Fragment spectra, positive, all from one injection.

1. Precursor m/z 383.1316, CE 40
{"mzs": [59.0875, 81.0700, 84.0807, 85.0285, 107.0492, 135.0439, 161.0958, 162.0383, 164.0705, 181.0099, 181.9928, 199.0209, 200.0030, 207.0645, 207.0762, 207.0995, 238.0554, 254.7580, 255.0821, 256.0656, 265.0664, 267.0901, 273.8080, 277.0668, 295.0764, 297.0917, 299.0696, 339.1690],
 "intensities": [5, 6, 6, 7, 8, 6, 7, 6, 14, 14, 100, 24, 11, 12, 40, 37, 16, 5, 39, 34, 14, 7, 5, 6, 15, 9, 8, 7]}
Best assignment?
The ion is C16H24NaO9+. This scan alone may not settle the call.

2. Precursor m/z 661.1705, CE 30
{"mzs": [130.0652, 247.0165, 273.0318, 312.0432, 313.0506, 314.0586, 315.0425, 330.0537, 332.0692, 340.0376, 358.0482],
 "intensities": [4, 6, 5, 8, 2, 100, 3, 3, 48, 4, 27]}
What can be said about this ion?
Candidate ion formulas, none certain: C24H34N2NaO18+ (score 0.14, explains 100%).

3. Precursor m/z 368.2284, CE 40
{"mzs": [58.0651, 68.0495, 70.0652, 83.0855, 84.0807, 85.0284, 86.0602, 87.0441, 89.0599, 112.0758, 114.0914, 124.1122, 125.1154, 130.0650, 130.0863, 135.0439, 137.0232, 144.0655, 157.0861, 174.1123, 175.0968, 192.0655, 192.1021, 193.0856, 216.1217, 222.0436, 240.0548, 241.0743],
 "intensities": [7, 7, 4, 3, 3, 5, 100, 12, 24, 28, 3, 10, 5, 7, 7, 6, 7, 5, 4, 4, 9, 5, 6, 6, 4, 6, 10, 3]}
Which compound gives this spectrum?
Tentative composition C16H34NO8+. (p = 0.64).
Structure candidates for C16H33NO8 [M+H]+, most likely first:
- NCCCC(=O)OCCOCCOCCOCCOCCOCCO, p=22%
- CC(=O)NCCOCCOCCOCCOCCOCCOCCO (in silico), p=5%
- something else, p=73%
Annotated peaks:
- m/z 193.0856 C11H13O3+
- m/z 192.1021 C11H14NO2+
- m/z 192.0655 C10H10NO3+
- m/z 175.0968 C8H15O4+
- m/z 174.1123 C8H16NO3+
- m/z 144.0655 C6H10NO3+
- m/z 137.0232 C7H5O3+
- m/z 135.0439 C8H7O2+
- m/z 130.0863 C6H12NO2+
- m/z 130.0650 C9H8N+
- m/z 124.1122 C8H14N+
- m/z 112.0758 C6H10NO+
- m/z 89.0599 C4H9O2+
- m/z 87.0441 C4H7O2+
- m/z 86.0602 C4H8NO+
- m/z 85.0284 C4H5O2+
- m/z 70.0652 C4H8N+
- m/z 68.0495 C4H6N+
- m/z 58.0651 C3H8N+

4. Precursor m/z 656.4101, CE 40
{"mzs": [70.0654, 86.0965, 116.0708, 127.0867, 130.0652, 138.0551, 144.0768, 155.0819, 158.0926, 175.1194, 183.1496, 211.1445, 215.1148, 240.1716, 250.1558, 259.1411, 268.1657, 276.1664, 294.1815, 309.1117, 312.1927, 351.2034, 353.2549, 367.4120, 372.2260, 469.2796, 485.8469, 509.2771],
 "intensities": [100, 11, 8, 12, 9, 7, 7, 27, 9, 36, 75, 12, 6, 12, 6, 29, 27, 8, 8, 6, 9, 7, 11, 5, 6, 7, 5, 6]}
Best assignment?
Small ions: 158.0926 C6H12N3O2+, 155.0819 C7H11N2O2+, 144.0768 C5H10N3O2+, 138.0551 C7H8NO2+, 130.0652 C9H8N+, 127.0867 C6H11N2O+, 116.0708 C5H10NO2+, 86.0965 C5H12N+, 70.0654 C4H8N+. Possible markers: 70.0654 (proline immonium).

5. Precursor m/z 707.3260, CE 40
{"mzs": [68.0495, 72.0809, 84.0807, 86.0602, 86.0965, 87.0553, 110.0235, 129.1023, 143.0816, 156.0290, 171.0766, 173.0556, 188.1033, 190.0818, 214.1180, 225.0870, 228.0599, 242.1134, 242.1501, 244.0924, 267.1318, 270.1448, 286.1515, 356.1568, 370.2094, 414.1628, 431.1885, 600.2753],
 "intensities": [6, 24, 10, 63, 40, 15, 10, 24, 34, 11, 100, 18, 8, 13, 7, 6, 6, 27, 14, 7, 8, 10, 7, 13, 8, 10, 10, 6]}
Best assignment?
Tentative composition C32H47N6O12+. (p = 0.56).
Annotated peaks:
- m/z 414.1628 C16H24N5O8+
- m/z 370.2094 C16H28N5O5+
- m/z 356.1568 C14H22N5O6+
- m/z 286.1515 C11H20N5O4+
- m/z 270.1448 C12H20N3O4+
- m/z 244.0924 C9H14N3O5+
- m/z 242.1501 C11H20N3O3+
- m/z 242.1134 C10H16N3O4+
- m/z 225.0870 C10H13N2O4+
- m/z 190.0818 C6H12N3O4+
- m/z 188.1033 C7H14N3O3+
- m/z 173.0556 C6H9N2O4+
- m/z 171.0766 C7H11N2O3+
- m/z 156.0290 C6H6NO4+
- m/z 143.0816 C6H11N2O2+
- m/z 129.1023 C6H13N2O+
- m/z 110.0235 C5H4NO2+
- m/z 87.0553 C3H7N2O+
- m/z 86.0965 C5H12N+
- m/z 86.0602 C4H8NO+
- m/z 84.0807 C5H10N+
- m/z 72.0809 C4H10N+
- m/z 68.0495 C4H6N+

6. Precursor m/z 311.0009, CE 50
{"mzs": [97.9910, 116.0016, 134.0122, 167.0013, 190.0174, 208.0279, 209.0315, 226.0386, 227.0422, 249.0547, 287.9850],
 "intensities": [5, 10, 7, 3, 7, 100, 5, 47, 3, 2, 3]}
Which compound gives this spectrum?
Reads as calcium adduct ion (CaC10H11N2O5S+). (p = 0.59).

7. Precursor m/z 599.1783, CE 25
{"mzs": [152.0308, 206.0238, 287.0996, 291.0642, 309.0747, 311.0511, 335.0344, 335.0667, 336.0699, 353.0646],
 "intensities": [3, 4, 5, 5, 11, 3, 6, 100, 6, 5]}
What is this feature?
Candidate ion formulas, none certain: C31H27N4O9+ (score 0.11, explains 100%).

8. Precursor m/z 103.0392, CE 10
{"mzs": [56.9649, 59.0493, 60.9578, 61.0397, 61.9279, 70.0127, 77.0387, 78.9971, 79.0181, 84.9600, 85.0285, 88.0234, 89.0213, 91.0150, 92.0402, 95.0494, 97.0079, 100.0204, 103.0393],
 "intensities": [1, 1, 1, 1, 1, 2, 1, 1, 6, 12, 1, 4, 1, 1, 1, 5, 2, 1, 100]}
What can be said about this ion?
C4H7O3+; most likely C4H6O3 as [M+H]+. No structure assigned.

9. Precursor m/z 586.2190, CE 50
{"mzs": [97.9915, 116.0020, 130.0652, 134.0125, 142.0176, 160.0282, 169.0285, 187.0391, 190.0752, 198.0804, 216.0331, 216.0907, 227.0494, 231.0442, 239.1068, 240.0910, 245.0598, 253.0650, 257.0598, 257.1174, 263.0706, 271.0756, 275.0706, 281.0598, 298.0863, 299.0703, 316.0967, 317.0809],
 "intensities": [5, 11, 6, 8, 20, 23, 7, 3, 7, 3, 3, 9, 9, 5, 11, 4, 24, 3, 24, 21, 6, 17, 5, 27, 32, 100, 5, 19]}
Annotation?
Candidate ion formulas, none certain: C23H42NO12P2+ (score 0.57, explains 100%). If C23H42NO12P2+: peaks explained: 317.0809 C20H13O4+, 316.0967 C20H14NO3+, 299.0703 C20H11O3+, 298.0863 C20H12NO2+, 275.0706 C18H11O3+, 271.0756 C19H11O2+, 263.0706 C17H11O3+, 257.1174 C16H17O3+, 245.0598 C17H9O2+, 240.0910 C8H20NO3P2+, 239.1068 C16H15O2+, 216.0907 C6H20NO3P2+, 190.0752 C4H18NO3P2+, 160.0282 C2H12NO3P2+, 130.0652 C9H8N+.

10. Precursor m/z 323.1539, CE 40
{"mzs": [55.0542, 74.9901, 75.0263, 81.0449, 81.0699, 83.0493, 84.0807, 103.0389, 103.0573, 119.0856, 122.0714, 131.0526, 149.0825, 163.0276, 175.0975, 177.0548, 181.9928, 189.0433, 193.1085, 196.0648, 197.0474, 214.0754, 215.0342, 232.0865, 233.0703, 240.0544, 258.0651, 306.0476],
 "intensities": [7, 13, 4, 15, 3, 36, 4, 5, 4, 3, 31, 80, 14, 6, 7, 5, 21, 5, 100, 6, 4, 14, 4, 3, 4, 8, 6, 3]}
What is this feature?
Small ions: 149.0825 C7H9N4+, 122.0714 C6H8N3+, 83.0493 C5H7O+, 81.0449 C4H5N2+, 55.0542 C4H7+. Candidate ion formulas, none certain: C15H23N4O2S+ (score 0.32, explains 61%).

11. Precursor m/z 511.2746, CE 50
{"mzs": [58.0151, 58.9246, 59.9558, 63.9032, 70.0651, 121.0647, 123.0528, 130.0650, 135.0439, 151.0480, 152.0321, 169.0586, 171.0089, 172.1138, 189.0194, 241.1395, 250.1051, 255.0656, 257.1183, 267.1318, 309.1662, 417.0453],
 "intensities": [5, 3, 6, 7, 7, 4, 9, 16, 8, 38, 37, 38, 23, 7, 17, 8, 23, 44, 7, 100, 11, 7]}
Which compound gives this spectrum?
The ion is C22H40N4NaO8+. This scan alone may not settle the call. (p = 0.96).
Annotated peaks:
- m/z 309.1662 C12H25N2O7+
- m/z 267.1318 C11H20N2NaO4+
- m/z 257.1183 C16H17O3+
- m/z 255.0656 C15H11O4+
- m/z 250.1051 C11H17NNaO4+
- m/z 241.1395 C8H21N2O6+
- m/z 169.0586 C5H10N2NaO3+
- m/z 152.0321 C5H7NNaO3+
- m/z 151.0480 C5H8N2NaO2+
- m/z 135.0439 C8H7O2+
- m/z 130.0650 C9H8N+
- m/z 123.0528 C4H8N2NaO+
- m/z 70.0651 C4H8N+

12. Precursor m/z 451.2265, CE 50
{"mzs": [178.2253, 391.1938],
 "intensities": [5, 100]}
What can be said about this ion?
Tentative composition C26H32ClN4O+. (p = 0.70).
Annotated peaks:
- m/z 391.1938 C25H28ClN2+ (loss of CH4N2O)

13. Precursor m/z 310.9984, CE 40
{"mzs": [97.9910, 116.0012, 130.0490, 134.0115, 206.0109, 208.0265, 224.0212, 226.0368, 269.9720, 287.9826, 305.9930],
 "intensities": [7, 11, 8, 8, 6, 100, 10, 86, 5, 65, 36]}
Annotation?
Reads as calcium adduct ion (CaC10H11N2O5S+). (p = 0.59).

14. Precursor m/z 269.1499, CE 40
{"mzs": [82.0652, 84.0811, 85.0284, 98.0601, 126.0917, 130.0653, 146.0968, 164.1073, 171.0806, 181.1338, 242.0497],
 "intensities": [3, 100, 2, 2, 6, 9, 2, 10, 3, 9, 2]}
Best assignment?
C13H21N2O4+; most likely C13H20N2O4 as [M+H]+. No structure assigned. Likely class: Carboxylic acids and derivatives. (p = 0.83).
Structure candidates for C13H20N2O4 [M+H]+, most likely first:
- C#CCCC(=O)NCCCCC(NC(C)=O)C(=O)O (in silico), p=19%
- CC(=O)NC(CCCCNCc1ccco1)C(=O)O, p=6%
- something else, p=75%
Annotated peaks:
- m/z 181.1338 C10H17N2O+ (loss of C3H4O3)
- m/z 164.1073 C10H14NO+
- m/z 130.0653 C9H8N+
- m/z 126.0917 C7H12NO+
- m/z 84.0811 C5H10N+

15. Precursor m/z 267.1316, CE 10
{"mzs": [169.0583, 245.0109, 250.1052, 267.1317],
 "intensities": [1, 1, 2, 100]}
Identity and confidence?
Tentative composition C11H20N2NaO4+. (p = 0.90).
Annotated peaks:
- m/z 267.1317 precursor
- m/z 250.1052 C11H17NNaO4+ (loss of NH3)
- m/z 169.0583 C5H10N2NaO3+ (loss of C6H10O)

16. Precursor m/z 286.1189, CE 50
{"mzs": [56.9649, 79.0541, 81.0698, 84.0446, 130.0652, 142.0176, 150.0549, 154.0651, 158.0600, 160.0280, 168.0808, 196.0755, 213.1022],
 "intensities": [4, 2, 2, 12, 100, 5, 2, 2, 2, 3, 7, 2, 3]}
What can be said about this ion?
Tentative composition C15H16N3O3+. (p = 0.63).
Structure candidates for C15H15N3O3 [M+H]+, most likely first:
- N-(2,6-dioxopiperidin-3-yl)-2-(1H-indol-3-yl)acetamide, O=C1CCC(NC(=O)Cc2c[nH]c3ccccc23)C(=O)N1, p=29%
- O=C(Cc1c[nH]c2ccccc12)NC(=O)C1CCC(=O)N1 (in silico), p=3%
- something else, p=68%
Annotated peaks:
- m/z 168.0808 C12H10N+
- m/z 130.0652 C9H8N+
- m/z 84.0446 C4H6NO+

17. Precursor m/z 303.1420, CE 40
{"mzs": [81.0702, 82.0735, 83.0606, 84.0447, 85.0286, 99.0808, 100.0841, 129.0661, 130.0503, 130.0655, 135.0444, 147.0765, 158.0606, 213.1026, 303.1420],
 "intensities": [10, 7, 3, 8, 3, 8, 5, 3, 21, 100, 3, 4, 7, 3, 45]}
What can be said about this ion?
Small ions: 130.0655 C9H8N+, 130.0503 C5H8NO3+, 99.0808 C6H11O+, 84.0447 C4H6NO+, 81.0702 C6H9+. Possible markers: 130.0655 (indole methylene).

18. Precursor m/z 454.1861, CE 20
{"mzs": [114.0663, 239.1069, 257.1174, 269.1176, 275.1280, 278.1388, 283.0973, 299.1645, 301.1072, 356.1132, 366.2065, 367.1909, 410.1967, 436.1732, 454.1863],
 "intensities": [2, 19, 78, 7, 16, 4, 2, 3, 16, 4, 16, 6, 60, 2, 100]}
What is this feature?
Precursor loses CO2 to 410.1967. Candidate ion formulas, none certain: C25H28NO7+ (score 0.89, explains 94%). If right, neutral C25H27NO7, [M+H]+. If C25H28NO7+: fragments: 410.1967 C24H28NO5+, 367.1909 C23H27O4+, 366.2065 C23H28NO3+, 356.1132 C19H18NO6+, 301.1072 C17H17O5+, 278.1388 C15H20NO4+, 275.1280 C16H19O4+, 269.1176 C17H17O3+, 257.1174 C16H17O3+, 239.1069 C16H15O2+.

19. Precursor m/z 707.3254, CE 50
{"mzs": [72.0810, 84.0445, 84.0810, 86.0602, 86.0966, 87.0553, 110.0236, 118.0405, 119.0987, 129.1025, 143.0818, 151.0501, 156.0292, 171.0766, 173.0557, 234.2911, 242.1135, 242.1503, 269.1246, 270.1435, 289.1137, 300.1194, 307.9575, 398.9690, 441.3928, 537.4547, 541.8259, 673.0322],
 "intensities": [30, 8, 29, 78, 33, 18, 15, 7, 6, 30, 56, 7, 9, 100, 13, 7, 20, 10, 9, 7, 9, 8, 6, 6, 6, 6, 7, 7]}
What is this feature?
Tentative composition C32H47N6O12+. (p = 0.56).
Annotated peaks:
- m/z 300.1194 C12H18N3O6+
- m/z 289.1137 C9H21O10+
- m/z 269.1246 C11H17N4O4+
- m/z 242.1503 C11H20N3O3+
- m/z 242.1135 C10H16N3O4+
- m/z 173.0557 C6H9N2O4+
- m/z 171.0766 C7H11N2O3+
- m/z 156.0292 C6H6NO4+
- m/z 151.0501 C7H7N2O2+
- m/z 143.0818 C6H11N2O2+
- m/z 129.1025 C6H13N2O+
- m/z 118.0405 C6H4N3+
- m/z 110.0236 C5H4NO2+
- m/z 87.0553 C3H7N2O+
- m/z 86.0966 C5H12N+
- m/z 86.0602 C4H8NO+
- m/z 84.0810 C5H10N+
- m/z 84.0445 C4H6NO+
- m/z 72.0810 C4H10N+

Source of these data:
Study organism: Homo sapiens
Title: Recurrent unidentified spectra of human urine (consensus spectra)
